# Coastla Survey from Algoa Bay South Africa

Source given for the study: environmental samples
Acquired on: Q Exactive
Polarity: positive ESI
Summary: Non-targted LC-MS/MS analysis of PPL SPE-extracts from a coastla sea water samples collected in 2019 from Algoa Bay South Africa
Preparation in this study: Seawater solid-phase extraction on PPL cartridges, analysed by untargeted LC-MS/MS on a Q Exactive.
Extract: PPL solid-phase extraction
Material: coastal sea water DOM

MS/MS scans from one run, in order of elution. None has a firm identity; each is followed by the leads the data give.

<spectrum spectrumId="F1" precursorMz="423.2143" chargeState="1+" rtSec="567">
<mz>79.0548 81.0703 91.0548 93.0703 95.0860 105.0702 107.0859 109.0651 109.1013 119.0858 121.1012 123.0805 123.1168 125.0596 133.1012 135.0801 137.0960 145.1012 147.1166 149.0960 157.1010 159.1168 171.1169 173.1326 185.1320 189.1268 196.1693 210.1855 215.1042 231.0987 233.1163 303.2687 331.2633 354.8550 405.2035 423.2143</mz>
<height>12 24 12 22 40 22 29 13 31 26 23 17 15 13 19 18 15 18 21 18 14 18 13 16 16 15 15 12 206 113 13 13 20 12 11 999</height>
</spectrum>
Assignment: Tentative composition C24H32NaO5+. Another ion of the same compound would help confirm this.
Fragment ions: 423.2143 precursor | 405.2035 C24H30NaO4+ (loss of H2O) | 231.0987 C12H16NaO3+ | 215.1042 C12H16NaO2+ | 189.1268 C13H17O+ | 185.1320 C14H17+ | 173.1326 C13H17+ | 171.1169 C13H15+ | 159.1168 C12H15+ | 157.1010 C12H13+ | 149.0960 C10H13O+ | 147.1166 C11H15+ | 145.1012 C11H13+ | 137.0960 C9H13O+ | 135.0801 C9H11O+ | 133.1012 C10H13+ | 125.0596 C7H9O2+ | 123.1168 C9H15+ | 123.0805 C8H11O+ | 121.1012 C9H13+ | 119.0858 C9H11+ | 109.1013 C8H13+ | 109.0651 C7H9O+ | 107.0859 C8H11+ | 105.0702 C8H9+ | 95.0860 C7H11+ | 93.0703 C7H9+ | 91.0548 C7H7+ | 81.0703 C6H9+ | 79.0548 C6H7+

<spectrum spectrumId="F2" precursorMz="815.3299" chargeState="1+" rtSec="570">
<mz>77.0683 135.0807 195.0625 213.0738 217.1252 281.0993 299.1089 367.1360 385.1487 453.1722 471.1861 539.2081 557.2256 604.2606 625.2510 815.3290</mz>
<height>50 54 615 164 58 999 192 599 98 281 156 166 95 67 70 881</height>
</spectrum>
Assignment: Likely CC(O)CC(=O)OC(C)CC(=O)OC(C)CC(=O)OC(C)CC(=O)OC(C)CC(=O)OC(C)CC(=O)OC(C)CC(=O)OC(C)CC(=O)OC(C)CC(=O)O (C36H56O19, [M+Na]+). Likely class: Carboxylic acids and derivatives.
Fragment ions: 815.3290 precursor | 625.2510 C30H41O14+ | 471.1861 C22H31O11+ | 385.1487 C16H26NaO9+ | 367.1360 C16H24NaO8+ | 281.0993 C12H18NaO6+ | 213.0738 C8H14NaO5+ | 195.0625 C8H12NaO4+ | 135.0807 C9H11O+
Candidates for C36H56O19 [M+Na]+, with the chance of each: 0.79 CC(O)CC(=O)OC(C)CC(=O)OC(C)CC(=O)OC(C)CC(=O)OC(C)CC(=O)OC(C)CC(=O)OC(C)CC(=O)OC(C)CC(=O)OC(C)CC(=O)O | 0.21 none of these

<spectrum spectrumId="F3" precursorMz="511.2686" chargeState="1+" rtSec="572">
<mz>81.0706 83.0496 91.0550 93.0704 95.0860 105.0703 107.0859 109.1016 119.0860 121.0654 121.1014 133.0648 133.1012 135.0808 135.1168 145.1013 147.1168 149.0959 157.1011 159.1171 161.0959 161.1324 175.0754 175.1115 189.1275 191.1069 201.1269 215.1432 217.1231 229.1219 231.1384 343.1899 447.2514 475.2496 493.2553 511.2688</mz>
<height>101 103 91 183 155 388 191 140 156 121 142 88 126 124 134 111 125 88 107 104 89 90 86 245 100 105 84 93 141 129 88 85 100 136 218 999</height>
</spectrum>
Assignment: Tentative composition C30H39O7+.
Fragment ions: 511.2688 precursor | 475.2496 C30H35O5+ (loss of 2 H2O) | 231.1384 C15H19O2+ | 229.1219 C15H17O2+ | 217.1231 C14H17O2+ | 215.1432 C15H19O+ | 201.1269 C14H17O+ | 191.1069 C12H15O2+ | 189.1275 C13H17O+ | 175.1115 C12H15O+ | 175.0754 C11H11O2+ | 161.1324 C12H17+ | 161.0959 C11H13O+ | 159.1171 C12H15+ | 157.1011 C12H13+ | 149.0959 C10H13O+ | 147.1168 C11H15+ | 145.1013 C11H13+ | 135.1168 C10H15+ | 135.0808 C9H11O+ | 133.1012 C10H13+ | 133.0648 C9H9O+ | 121.1014 C9H13+ | 121.0654 C8H9O+ | 119.0860 C9H11+ | 109.1016 C8H13+ | 107.0859 C8H11+ | 105.0703 C8H9+ | 95.0860 C7H11+ | 93.0704 C7H9+ | 91.0550 C7H7+ | 83.0496 C5H7O+ | 81.0706 C6H9+
